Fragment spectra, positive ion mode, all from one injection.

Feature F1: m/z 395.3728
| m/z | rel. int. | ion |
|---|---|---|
| 81.072 | 24 |  |
| 95.087 | 33 | C7H11+ |
| 105.072 | 23 | C8H9+ |
| 107.087 | 22 | C8H11+ |
| 109.103 | 23 | C8H13+ |
| 119.086 | 15 | C9H11+ |
| 121.103 | 16 | C9H13+ |
| 131.088 | 34 |  |
| 133.103 | 45 | C10H13+ |
| 145.103 | 100 | C11H13+ |
| 147.119 | 48 |  |
| 157.104 | 23 |  |
| 159.119 | 91 |  |
| 161.135 | 22 |  |
| 173.135 | 28 | C13H17+ |
| 199.149 | 17 | C15H19+ loss of C14H28 |
| 213.167 | 18 | C16H21+ loss of C13H26 |
| 395.372 | 71 | precursor |
Annotation?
Ion formula probably C29H47+. This scan alone may not settle the call. Eluted at 9.2 min.
Candidates, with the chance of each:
  Ikshusterol, CCC(CCC(C)C1CCC2C3C(O)C=C4CC(O)CCC4(C)C3CCC12C)C(C)C as [M+H-2H2O]+: 0.13
  Stigmast-4-ene-3,6-diol, CCC(CCC(C)C1CCC2C3CC(O)C4=CC(O)CCC4(C)C3CCC12C)C(C)C as [M+H-2H2O]+: 0.03
  CCC(CCC(C)C1CCC2C3C=CC4=CC=CCC4(C)C3CCC12C)C(C)C as [M+H]+: 0.03
  other: 0.81

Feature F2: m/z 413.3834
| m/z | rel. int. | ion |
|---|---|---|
| 95.087 | 13 | C7H11+ |
| 107.085 | 6 | C8H11+ |
| 109.103 | 100 | C8H13+ |
| 110.105 | 8 |  |
| 119.087 | 5 | C9H11+ |
| 133.104 | 8 |  |
| 145.101 | 8 | C11H13+ |
| 147.119 | 10 |  |
| 159.118 | 18 | C12H15+ |
| 161.097 | 5 | C11H13O+ |
| 161.135 | 11 |  |
| 173.134 | 9 | C13H17+ |
| 185.136 | 5 |  |
| 187.151 | 5 |  |
| 199.148 | 7 | C15H19+ |
| 213.169 | 7 |  |
| 395.370 | 15 | C29H47+ loss of H2O |
| 411.368 | 6 |  |
Which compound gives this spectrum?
The ion is C29H49O+. Class: Steroids and steroid derivatives. This scan alone may not settle the call. Eluted at 9.3 min.

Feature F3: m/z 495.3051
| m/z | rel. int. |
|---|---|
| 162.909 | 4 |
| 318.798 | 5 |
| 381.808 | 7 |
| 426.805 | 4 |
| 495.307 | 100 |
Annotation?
The ion is C29H45NaO3P+. This ion alone may not settle the call. Eluted at 9.3 min.

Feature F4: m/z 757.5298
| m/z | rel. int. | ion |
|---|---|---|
| 117.093 | 4 | C6H13O2+ |
| 157.105 | 1 |  |
| 157.124 | 2 | C9H17O2+ |
| 175.134 | 4 |  |
| 184.076 | 3 | C12H10NO+ |
| 186.126 | 2 |  |
| 233.179 | 2 |  |
| 313.197 | 2 |  |
| 331.215 | 2 |  |
| 389.255 | 3 |  |
| 447.296 | 4 |  |
| 505.343 | 5 |  |
| 506.339 | 1 |  |
| 563.381 | 3 |  |
| 621.422 | 3 |  |
| 679.466 | 2 |  |
| 737.513 | 2 |  |
| 757.530 | 100 | precursor |
Which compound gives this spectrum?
Ion formula probably C42H75N2NaO6P+. This ion alone may not settle the call. Eluted at 9.4 min.

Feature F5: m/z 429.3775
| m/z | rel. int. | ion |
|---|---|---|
| 81.072 | 5 | C6H9+ |
| 95.087 | 10 | C7H11+ |
| 109.102 | 5 | C8H13+ |
| 121.103 | 5 | C9H13+ |
| 123.119 | 5 | C9H15+ |
| 133.102 | 4 | C10H13+ |
| 135.118 | 6 | C10H15+ |
| 147.118 | 6 | C11H15+ |
| 157.103 | 6 | C12H13+ |
| 159.119 | 9 |  |
| 171.118 | 4 | C13H15+ |
| 175.114 | 18 | C12H15O+ |
| 211.150 | 4 | C16H19+ |
| 271.208 | 4 | C19H27O+ loss of C10H22O |
| 393.356 | 9 | C29H45+ loss of 2 H2O |
| 411.367 | 21 | C29H47O+ loss of H2O |
| 412.370 | 7 |  |
| 429.378 | 100 | precursor |
What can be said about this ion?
[M+H]+ of C29H48O2; a weak lead is CCC(CCC(C)C1CCC2C3C(=O)C=C4CC(O)CCC4(C)C3CCC12C)C(C)C or something close to it. Class: Steroids and steroid derivatives. Eluted at 9.4 min.
Candidates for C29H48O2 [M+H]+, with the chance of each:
  CCC(CCC(C)C1CCC2C3C(=O)C=C4CC(O)CCC4(C)C3CCC12C)C(C)C: 0.35
  CCC(CCC(C)C1CCC2C3C(C=O)=C4CC(O)CCC4(C)C3CCC12C)C(C)C: 0.07
  Stigmastane-3,6-dione, CCC(CCC(C)C1CCC2C3CC(=O)C4CC(=O)CCC4(C)C3CCC12C)C(C)C: 0.05
  other: 0.53

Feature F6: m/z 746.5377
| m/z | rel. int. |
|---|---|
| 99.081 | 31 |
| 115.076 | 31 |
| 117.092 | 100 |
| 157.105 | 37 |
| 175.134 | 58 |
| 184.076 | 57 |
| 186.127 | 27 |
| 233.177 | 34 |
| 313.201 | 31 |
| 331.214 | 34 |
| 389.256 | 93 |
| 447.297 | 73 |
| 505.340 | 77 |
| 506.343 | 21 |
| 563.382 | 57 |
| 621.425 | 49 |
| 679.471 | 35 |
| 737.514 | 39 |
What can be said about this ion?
Tentative formulas, best first: C40H76NO11+, score 0.09. Eluted at 9.4 min.

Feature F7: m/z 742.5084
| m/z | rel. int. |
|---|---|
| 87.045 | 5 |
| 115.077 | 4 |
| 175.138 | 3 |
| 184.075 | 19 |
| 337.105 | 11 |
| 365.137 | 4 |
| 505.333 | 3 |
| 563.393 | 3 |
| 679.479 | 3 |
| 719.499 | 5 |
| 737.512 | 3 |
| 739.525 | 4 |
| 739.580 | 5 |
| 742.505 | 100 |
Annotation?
Low-mass fragments fit 115.077 C6H11O2+, 87.045 C4H7O2+. Tentative formulas, best first: C47H68NO6+, score 0.13. Eluted at 9.6 min.

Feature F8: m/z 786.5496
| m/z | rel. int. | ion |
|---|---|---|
| 115.077 | 1 | C6H11O2+ |
| 117.092 | 4 | C6H13O2+ |
| 157.104 | 2 |  |
| 157.123 | 2 | C9H17O2+ |
| 175.135 | 3 |  |
| 184.075 | 2 |  |
| 186.127 | 3 |  |
| 233.176 | 2 | C12H25O4+ |
| 331.212 | 2 |  |
| 389.257 | 4 |  |
| 447.296 | 4 |  |
| 448.301 | 1 |  |
| 505.341 | 4 |  |
| 563.379 | 4 |  |
| 621.423 | 4 |  |
| 679.470 | 3 |  |
| 737.514 | 2 |  |
| 786.550 | 100 | precursor |
Annotation?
Likely the lipid PC O-36:6 (C44H78NO7P, [M+Na]+). This ion alone may not settle the call. Eluted at 9.6 min.

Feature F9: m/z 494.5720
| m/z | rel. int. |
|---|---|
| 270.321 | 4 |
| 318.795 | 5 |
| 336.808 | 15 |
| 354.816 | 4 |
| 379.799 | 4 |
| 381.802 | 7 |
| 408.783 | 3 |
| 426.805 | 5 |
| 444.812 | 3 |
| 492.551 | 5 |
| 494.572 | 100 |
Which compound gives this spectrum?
Likely inorganic or metal-containing ion. Eluted at 9.7 min.

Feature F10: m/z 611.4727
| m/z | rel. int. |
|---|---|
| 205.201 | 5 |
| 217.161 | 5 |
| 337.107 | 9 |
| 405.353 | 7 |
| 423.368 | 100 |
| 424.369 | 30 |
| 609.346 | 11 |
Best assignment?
Ion formula probably C39H63O5+. This scan alone may not settle the call. Some main peaks are unassigned, so the spectrum may be mixed. Eluted at 9.7 min.

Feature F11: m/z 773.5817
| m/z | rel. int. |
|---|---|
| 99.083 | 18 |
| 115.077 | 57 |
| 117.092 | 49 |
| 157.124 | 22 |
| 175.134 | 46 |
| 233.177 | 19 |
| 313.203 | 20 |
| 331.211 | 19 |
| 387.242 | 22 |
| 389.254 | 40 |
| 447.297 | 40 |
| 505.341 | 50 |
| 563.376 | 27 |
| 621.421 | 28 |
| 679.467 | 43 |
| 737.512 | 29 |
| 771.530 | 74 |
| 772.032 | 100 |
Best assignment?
Low-mass fragments fit 157.124 C9H17O2+. Eluted at 9.7 min.

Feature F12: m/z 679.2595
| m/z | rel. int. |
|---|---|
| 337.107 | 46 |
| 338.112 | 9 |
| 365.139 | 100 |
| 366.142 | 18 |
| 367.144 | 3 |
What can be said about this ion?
Tentative formulas, best first: C33H43O15+, score 0.42. Eluted at 9.7 min.

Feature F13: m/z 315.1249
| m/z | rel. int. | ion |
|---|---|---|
| 95.050 | 2 |  |
| 105.035 | 28 | C7H5O+ |
| 149.061 | 100 | C9H9O2+ loss of C9H10O3 |
| 150.064 | 10 |  |
| 312.328 | 2 |  |
What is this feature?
Likely Diethylene glycol dibenzoate, O=C(OCCOCCOC(=O)c1ccccc1)c1ccccc1 or a close isomer (C18H18O5, [M+H]+). Eluted at 9.7 min.
Candidates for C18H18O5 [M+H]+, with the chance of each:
  Diethylene glycol dibenzoate, O=C(OCCOCCOC(=O)c1ccccc1)c1ccccc1: 0.45
  other: 0.55

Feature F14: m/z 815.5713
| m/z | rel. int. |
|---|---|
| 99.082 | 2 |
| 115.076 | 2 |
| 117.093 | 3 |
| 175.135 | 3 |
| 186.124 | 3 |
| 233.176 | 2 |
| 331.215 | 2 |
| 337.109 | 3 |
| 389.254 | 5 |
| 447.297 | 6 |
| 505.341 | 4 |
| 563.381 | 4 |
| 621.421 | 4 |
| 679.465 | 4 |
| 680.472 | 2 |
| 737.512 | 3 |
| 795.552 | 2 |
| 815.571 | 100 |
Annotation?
Low-mass fragments fit 117.093 C6H13O2+. Eluted at 9.8 min.

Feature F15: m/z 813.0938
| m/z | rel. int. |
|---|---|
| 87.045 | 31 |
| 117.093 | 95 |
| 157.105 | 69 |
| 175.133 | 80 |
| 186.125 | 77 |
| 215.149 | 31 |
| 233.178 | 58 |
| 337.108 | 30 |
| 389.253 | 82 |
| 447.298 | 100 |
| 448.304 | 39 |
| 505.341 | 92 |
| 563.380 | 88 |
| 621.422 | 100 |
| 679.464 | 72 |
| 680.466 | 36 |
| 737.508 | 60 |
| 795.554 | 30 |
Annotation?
Low-mass fragments fit 117.093 C6H13O2+, 87.045 C4H7O2+. Eluted at 9.8 min.

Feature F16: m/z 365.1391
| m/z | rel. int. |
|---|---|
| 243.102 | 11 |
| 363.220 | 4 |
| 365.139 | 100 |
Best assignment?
Ion formula probably C20H22NaO5+. This scan alone may not settle the call. Eluted at 9.8 min.

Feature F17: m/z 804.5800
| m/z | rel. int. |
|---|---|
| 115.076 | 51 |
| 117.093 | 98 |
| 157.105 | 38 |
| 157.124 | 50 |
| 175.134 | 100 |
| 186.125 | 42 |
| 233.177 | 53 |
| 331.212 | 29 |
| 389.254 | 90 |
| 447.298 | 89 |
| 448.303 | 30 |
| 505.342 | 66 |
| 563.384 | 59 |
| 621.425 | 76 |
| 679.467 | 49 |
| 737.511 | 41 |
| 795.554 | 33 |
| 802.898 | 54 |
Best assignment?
No confident match or formula. Eluted at 9.8 min.

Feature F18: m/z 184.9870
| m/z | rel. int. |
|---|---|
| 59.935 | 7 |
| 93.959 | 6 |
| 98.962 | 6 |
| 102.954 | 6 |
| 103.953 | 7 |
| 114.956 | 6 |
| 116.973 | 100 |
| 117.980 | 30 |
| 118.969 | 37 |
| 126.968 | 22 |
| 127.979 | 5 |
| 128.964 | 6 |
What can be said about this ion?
Likely inorganic or metal-containing ion. Eluted at 10.1 min.

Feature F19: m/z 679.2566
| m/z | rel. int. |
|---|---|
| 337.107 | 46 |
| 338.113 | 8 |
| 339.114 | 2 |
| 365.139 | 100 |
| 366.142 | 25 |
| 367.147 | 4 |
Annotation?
Tentative formulas, best first: C33H43O15+, score 0.25. Eluted at 10.3 min.

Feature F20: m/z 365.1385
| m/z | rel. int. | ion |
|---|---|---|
| 163.076 | 3 | C10H11O2+ |
| 243.103 | 3 | C15H15O3+ loss of C5H7NaO2 |
| 365.139 | 100 | precursor |
Annotation?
Ion formula probably C20H22NaO5+. This scan alone may not settle the call. Eluted at 10.3 min.

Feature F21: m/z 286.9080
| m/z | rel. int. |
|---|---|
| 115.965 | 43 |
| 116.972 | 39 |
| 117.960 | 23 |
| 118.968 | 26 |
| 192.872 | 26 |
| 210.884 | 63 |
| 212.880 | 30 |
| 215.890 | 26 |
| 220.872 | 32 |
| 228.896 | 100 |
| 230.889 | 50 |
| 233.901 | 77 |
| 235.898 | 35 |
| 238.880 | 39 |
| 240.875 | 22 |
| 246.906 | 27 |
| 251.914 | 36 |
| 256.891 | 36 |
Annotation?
Likely inorganic or metal-containing ion. Eluted at 10.4 min.

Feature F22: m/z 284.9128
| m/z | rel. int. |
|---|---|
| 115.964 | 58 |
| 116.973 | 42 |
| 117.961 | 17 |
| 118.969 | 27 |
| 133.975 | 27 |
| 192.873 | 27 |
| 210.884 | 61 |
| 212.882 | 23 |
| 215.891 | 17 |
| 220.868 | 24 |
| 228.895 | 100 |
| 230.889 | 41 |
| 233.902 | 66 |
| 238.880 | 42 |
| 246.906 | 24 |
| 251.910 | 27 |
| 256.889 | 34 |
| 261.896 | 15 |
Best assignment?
Likely inorganic or metal-containing ion. Eluted at 10.4 min.

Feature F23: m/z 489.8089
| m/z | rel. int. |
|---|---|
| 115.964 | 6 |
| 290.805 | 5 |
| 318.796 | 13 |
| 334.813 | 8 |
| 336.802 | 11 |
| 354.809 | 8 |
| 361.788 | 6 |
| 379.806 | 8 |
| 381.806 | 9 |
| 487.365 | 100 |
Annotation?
Likely inorganic or metal-containing ion. Eluted at 10.5 min.

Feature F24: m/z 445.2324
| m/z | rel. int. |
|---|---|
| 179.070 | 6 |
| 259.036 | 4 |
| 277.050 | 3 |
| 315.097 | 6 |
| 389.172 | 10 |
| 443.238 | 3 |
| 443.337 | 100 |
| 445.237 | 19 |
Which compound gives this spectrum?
Ion formula probably C20H39NaO7P+. Some main peaks are unassigned, so the spectrum may be mixed. Eluted at 10.5 min.

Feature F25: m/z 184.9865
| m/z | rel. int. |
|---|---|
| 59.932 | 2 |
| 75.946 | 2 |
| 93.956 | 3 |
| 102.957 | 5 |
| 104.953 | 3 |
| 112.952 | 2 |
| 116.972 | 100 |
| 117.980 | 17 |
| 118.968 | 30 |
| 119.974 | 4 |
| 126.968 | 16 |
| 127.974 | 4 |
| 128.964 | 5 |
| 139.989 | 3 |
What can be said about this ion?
Likely inorganic or metal-containing ion. Eluted at 10.8 min.

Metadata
Sample origin: Homo sapiens
Acquired on: maXis
Preparation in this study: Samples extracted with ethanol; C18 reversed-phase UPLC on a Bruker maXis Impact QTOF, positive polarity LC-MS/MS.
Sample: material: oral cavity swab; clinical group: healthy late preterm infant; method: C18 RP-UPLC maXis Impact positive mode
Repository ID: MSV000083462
